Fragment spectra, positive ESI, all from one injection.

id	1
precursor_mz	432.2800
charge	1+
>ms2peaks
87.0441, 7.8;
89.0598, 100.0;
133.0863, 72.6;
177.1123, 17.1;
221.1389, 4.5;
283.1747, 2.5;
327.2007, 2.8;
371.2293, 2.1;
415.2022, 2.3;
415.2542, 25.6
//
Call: [M+NH4]+ of C18H38O10, probably Nonaethylene glycol, OCCOCCOCCOCCOCCOCCOCCOCCOCCO. Class: Organooxygen compounds. (p = 0.88).
Structure candidates for C18H38O10 [M+NH4]+, most likely first: Nonaethylene glycol, OCCOCCOCCOCCOCCOCCOCCOCCOCCO: 0.88 | something else: 0.12
Peak formulas, by exact mass: 415.2542 C18H39O10+ (loss of NH3) | 221.1389 C10H21O5+ | 177.1123 C8H17O4+ | 133.0863 C6H13O3+ | 89.0598 C4H9O2+ | 87.0441 C4H7O2+

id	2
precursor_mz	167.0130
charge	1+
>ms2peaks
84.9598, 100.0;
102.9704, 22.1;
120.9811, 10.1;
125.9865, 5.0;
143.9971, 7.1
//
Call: Likely inorganic or metal-containing ion. (p = 0.80).

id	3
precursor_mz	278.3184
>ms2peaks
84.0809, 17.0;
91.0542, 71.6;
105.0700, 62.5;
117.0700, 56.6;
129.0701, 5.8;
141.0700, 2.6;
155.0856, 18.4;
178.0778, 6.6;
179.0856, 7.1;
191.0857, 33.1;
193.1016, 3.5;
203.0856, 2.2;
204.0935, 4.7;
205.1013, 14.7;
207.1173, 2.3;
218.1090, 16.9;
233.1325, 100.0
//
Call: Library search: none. Formula: undetermined.

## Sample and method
MS platform: Q Exactive
Preparation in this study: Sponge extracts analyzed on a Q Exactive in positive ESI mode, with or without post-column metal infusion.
Method: positive mode, no metal infusion
Run type: pooled QC
Title: 06102022 QE pos-mode
